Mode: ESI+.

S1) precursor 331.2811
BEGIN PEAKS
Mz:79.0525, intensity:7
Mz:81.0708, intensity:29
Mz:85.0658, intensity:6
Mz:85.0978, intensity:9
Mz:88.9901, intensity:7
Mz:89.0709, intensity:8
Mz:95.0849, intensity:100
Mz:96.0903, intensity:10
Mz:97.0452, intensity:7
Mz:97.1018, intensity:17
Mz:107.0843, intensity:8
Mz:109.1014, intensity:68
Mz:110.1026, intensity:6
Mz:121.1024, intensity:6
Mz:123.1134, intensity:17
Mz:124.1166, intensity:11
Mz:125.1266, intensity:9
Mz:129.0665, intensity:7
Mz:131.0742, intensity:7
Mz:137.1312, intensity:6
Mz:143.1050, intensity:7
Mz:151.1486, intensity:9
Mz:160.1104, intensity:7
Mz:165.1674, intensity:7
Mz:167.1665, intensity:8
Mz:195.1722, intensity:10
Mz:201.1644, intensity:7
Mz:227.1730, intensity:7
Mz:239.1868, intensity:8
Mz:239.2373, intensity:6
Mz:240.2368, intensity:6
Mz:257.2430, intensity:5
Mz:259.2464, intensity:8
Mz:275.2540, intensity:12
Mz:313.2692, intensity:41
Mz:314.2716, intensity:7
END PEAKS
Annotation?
Small ions: 109.1014 C8H13+, 97.1018 C7H13+, 95.0849 C7H11+, 89.0709 C3H9N2O+, 85.0658 C5H9O+, 81.0708 C6H9+. No formula scored well. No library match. Elutes at 7.1 min.

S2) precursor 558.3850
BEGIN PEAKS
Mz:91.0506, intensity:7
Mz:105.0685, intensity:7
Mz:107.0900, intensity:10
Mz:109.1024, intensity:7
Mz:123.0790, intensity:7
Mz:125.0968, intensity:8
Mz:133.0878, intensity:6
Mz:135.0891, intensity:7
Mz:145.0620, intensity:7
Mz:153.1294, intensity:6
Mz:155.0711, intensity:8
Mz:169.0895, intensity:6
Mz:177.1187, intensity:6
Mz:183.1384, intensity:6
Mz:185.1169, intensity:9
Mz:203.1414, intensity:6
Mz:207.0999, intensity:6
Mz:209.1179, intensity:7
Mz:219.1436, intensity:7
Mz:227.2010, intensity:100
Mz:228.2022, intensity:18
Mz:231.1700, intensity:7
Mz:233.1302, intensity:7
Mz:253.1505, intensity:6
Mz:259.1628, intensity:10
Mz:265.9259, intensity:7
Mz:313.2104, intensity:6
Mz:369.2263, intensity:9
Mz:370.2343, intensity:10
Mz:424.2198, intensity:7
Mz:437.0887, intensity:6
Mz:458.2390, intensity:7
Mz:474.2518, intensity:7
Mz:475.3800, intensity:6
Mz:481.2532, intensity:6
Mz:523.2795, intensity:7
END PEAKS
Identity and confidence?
Small ions: 155.0711 C8H11O3+, 125.0968 C8H13O+. No formula scored well. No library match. Elutes at 6.2 min.

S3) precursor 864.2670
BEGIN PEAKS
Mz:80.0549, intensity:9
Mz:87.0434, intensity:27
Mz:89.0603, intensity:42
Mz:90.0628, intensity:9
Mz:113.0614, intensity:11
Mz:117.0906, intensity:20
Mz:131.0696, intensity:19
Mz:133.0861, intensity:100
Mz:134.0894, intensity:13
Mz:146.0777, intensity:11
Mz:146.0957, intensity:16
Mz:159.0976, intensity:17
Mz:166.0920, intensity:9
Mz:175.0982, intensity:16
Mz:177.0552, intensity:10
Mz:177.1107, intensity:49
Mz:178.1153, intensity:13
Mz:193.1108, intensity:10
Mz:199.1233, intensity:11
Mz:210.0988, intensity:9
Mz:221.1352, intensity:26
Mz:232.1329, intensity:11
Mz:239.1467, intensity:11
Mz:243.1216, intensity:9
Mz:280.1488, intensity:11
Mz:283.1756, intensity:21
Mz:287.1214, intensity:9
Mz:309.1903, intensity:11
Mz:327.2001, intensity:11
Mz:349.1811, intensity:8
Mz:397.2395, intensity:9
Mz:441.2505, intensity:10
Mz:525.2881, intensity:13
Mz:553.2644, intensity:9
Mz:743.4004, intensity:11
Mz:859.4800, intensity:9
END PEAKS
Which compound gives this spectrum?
Small ions: 146.0957 C10H12N+, 89.0603 C4H9O2+, 87.0434 C4H7O2+. No formula scored well. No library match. Elutes at 4.4 min.

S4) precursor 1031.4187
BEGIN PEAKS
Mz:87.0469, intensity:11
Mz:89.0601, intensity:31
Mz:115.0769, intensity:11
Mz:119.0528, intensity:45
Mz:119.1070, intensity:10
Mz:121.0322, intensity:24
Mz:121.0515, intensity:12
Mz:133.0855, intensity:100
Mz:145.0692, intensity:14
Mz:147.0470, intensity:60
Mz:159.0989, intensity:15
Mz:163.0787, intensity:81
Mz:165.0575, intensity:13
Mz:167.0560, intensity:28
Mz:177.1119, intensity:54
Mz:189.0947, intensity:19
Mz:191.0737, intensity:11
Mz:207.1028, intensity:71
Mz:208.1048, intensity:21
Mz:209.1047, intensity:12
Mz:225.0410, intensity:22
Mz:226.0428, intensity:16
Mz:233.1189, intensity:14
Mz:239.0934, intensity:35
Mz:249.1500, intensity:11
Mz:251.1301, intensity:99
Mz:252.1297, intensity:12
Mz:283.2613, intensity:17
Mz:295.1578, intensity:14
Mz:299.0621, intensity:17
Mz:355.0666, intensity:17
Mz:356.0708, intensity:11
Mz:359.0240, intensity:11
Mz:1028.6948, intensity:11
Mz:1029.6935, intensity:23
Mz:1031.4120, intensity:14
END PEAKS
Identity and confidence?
Small ions: 119.1070 C6H15O2+, 89.0601 C4H9O2+. No formula scored well. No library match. Elutes at 9.3 min.

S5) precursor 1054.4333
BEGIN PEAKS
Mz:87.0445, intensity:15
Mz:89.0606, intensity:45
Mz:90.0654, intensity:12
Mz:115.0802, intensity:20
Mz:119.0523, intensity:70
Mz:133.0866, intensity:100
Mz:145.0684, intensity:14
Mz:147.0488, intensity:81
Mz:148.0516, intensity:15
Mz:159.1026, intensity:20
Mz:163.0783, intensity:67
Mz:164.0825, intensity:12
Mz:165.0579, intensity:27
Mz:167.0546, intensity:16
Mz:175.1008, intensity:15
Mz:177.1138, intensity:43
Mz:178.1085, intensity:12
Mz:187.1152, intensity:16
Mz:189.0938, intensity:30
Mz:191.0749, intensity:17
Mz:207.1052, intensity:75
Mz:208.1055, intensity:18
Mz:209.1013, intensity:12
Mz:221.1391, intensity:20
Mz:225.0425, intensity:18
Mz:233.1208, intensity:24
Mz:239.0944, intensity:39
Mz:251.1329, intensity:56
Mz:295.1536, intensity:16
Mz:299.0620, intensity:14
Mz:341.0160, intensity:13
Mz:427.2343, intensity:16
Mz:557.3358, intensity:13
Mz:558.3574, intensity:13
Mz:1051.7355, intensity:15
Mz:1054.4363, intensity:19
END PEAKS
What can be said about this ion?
Small ions: 159.1026 C8H15O3+, 89.0606 C4H9O2+, 87.0445 C4H7O2+. No formula scored well. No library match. Elutes at 9.2 min.

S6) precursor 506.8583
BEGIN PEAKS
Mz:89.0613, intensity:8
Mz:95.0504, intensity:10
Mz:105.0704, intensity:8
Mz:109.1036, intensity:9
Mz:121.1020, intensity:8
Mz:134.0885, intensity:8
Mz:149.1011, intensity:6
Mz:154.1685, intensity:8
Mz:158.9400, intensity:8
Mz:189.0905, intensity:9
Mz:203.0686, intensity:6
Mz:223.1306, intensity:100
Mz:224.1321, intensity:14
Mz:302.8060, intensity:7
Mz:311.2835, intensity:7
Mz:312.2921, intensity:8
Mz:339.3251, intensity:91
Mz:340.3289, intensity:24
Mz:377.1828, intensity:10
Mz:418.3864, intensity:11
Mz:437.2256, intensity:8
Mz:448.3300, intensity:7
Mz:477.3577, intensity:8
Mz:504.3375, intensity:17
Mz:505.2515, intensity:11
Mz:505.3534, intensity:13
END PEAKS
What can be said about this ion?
Small ions: 121.1020 C9H13+, 105.0704 C8H9+. No formula scored well. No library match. Elutes at 8.4 min.

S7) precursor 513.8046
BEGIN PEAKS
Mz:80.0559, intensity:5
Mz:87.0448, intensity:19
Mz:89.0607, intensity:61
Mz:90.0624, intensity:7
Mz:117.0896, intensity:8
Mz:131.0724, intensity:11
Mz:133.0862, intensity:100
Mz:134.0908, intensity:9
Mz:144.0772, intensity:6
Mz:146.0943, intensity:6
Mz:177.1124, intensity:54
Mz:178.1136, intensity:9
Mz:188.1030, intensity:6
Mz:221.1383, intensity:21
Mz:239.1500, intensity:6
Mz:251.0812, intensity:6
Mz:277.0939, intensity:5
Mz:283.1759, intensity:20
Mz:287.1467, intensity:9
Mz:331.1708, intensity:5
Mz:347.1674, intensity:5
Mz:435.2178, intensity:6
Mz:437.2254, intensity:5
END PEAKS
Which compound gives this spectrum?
Small ions: 89.0607 C4H9O2+, 87.0448 C4H7O2+. No formula scored well. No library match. Elutes at 3.4 min.

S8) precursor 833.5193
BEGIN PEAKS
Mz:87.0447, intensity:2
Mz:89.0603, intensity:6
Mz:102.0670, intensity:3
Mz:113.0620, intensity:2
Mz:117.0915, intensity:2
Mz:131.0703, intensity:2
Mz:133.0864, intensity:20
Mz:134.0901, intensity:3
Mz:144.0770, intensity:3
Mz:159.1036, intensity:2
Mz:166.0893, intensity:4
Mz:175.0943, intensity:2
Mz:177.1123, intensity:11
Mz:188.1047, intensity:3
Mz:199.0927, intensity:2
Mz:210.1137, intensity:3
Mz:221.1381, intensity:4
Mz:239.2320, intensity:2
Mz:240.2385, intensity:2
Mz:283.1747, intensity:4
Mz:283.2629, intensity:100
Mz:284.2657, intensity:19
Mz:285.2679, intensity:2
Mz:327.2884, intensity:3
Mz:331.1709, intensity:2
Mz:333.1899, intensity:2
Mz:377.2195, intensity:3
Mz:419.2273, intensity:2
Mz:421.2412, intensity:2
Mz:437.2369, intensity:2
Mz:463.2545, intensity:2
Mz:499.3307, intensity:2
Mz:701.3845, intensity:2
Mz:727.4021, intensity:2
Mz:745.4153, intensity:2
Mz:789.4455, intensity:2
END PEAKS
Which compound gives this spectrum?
Small ions: 89.0603 C4H9O2+. No formula scored well. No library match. Elutes at 6.8 min.

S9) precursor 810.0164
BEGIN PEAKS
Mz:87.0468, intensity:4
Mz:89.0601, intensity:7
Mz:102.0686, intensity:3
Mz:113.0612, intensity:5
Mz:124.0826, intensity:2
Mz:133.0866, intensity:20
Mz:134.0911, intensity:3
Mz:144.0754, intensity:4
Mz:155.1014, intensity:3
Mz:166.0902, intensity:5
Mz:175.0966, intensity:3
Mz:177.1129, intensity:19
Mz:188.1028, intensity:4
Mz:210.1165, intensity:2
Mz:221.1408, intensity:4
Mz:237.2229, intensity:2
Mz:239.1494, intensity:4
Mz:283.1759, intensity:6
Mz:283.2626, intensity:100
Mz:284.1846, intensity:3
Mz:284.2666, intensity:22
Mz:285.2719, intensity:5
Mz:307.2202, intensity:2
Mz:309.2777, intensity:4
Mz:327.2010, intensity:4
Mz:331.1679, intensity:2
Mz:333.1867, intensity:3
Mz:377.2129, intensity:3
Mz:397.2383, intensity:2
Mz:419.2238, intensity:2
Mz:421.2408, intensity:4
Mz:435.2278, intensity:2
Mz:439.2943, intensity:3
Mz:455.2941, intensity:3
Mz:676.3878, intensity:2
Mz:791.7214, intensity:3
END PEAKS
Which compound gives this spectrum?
Small ions: 89.0601 C4H9O2+. No formula scored well. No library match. Elutes at 6.8 min.

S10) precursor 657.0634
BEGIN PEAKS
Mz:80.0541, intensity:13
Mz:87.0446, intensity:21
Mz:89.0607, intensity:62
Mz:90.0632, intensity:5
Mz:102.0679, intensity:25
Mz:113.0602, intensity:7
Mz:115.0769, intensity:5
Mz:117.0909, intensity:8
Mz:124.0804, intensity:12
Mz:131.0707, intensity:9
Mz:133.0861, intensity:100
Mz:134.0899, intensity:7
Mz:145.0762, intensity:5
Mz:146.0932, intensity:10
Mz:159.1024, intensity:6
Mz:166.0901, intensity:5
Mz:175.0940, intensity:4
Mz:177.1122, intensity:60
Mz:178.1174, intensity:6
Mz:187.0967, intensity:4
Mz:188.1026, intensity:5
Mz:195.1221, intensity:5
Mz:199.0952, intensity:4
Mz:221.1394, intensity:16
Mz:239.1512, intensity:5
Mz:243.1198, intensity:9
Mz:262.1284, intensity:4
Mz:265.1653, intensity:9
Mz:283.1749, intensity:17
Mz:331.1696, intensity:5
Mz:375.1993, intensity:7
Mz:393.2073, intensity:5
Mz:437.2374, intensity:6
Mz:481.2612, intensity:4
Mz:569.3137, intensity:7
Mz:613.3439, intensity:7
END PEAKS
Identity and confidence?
Small ions: 159.1024 C8H15O3+, 131.0707 C6H11O3+, 113.0602 C6H9O2+, 89.0607 C4H9O2+, 87.0446 C4H7O2+. No formula scored well. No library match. Elutes at 4.5 min.

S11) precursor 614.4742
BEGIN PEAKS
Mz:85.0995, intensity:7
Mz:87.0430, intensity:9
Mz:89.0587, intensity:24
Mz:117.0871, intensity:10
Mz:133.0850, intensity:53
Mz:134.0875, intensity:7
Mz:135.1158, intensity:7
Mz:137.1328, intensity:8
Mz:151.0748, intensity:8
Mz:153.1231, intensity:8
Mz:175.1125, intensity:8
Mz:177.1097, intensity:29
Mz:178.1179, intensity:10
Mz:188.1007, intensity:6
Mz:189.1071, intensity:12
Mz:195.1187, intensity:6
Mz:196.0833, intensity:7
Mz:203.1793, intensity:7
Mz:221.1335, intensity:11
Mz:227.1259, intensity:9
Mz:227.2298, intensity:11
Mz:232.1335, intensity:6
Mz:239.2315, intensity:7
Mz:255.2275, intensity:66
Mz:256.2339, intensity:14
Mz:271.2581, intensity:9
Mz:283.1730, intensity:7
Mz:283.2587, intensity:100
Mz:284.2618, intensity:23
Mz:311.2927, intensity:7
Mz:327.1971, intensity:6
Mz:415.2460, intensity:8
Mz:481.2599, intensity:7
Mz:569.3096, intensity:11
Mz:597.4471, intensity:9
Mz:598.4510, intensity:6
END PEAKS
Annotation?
Small ions: 137.1328 C10H17+. No formula scored well. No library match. Elutes at 6.7 min.

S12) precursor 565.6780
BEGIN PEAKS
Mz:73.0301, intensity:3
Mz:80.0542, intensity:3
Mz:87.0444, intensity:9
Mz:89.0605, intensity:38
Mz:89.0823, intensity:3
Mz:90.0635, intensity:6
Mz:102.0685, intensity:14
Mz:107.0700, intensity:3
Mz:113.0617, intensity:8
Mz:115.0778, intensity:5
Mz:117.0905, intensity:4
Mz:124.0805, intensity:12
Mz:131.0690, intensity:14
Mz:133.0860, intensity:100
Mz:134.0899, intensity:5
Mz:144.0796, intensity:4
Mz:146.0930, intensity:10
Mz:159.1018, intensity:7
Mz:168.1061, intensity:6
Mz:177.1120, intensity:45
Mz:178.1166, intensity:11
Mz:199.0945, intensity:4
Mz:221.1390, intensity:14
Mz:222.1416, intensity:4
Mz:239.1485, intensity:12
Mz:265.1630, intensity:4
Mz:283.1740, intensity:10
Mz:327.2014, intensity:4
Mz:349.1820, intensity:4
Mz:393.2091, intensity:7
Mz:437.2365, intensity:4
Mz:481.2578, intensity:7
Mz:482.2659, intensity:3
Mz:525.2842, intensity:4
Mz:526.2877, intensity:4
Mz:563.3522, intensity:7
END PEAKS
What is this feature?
Small ions: 89.0605 C4H9O2+, 87.0444 C4H7O2+. No formula scored well. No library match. Elutes at 4.4 min.

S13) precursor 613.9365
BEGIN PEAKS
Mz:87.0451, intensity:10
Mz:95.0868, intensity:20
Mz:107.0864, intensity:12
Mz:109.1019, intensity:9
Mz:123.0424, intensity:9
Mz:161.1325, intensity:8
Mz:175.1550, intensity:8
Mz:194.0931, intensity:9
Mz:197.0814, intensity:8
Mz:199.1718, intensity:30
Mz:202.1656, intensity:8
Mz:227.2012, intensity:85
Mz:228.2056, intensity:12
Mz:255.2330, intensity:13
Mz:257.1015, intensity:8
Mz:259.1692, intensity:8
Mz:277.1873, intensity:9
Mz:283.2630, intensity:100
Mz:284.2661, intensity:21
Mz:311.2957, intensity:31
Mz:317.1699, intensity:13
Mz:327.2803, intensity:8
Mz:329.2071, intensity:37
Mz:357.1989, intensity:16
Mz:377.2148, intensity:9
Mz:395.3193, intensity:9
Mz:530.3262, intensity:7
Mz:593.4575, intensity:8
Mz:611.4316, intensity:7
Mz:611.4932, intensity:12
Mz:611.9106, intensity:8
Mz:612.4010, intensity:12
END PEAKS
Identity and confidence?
Small ions: 161.1325 C12H17+, 109.1019 C8H13+, 107.0864 C8H11+, 87.0451 C4H7O2+. No formula scored well. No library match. Elutes at 9.3 min.

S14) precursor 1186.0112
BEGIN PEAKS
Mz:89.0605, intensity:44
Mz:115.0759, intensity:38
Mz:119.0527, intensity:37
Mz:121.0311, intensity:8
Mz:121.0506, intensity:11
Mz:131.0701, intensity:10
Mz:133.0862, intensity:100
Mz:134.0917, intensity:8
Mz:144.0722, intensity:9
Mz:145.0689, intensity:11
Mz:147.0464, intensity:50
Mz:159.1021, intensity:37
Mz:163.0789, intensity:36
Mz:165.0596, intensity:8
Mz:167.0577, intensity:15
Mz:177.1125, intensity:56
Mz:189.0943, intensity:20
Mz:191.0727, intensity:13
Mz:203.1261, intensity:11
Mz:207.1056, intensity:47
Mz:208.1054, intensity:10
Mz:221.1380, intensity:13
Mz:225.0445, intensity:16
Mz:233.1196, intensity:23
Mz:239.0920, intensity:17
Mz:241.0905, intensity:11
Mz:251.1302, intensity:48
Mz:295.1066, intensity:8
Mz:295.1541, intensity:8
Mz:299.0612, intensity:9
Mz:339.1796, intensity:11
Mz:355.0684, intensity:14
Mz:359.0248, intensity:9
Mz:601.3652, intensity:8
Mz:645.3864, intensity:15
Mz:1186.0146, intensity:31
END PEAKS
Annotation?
Small ions: 159.1021 C8H15O3+, 115.0759 C6H11O2+, 89.0605 C4H9O2+. No formula scored well. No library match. Elutes at 9.3 min.

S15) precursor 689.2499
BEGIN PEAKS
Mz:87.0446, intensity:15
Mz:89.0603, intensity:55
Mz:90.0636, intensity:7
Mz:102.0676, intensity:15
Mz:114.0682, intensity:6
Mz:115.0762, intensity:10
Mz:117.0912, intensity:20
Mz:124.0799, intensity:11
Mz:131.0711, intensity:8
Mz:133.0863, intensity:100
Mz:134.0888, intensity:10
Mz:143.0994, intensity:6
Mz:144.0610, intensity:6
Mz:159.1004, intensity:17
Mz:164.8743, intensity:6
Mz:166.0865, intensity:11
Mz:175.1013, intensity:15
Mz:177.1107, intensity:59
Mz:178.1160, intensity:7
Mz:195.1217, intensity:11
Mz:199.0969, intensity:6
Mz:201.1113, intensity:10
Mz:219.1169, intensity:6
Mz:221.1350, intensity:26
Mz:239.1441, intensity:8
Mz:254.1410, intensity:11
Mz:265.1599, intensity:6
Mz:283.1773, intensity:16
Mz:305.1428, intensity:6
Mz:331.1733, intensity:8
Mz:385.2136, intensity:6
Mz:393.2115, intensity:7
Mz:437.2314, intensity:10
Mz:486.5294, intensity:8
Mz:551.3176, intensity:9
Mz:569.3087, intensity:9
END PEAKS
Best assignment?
Small ions: 131.0711 C6H11O3+, 115.0762 C6H11O2+, 89.0603 C4H9O2+, 87.0446 C4H7O2+. No formula scored well. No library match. Elutes at 4.5 min.

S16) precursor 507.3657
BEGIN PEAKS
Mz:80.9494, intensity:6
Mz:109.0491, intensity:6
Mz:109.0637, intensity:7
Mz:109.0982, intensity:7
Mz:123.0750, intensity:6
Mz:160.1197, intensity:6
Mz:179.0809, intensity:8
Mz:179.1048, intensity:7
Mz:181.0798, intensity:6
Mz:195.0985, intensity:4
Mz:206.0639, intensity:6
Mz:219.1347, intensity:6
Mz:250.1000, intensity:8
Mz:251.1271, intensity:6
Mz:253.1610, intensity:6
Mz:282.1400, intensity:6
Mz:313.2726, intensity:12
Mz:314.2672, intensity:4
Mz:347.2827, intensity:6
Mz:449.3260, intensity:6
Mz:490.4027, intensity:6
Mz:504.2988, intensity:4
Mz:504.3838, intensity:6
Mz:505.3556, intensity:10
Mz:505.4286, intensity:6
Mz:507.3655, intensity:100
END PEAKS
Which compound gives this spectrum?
Tentative composition C28H52NaO6+. This spectrum alone may not be enough to confirm it. Elutes at 8.2 min.

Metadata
Source: Homo sapiens
Mass spectrometer: maXis
Side: Right
Material: face skin swab
Method: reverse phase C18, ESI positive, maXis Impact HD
Time: clinic visit
Treatment: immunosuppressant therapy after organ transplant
Extract: methanol 100%
Clinical group: transplant recipients, chronic illness
Title: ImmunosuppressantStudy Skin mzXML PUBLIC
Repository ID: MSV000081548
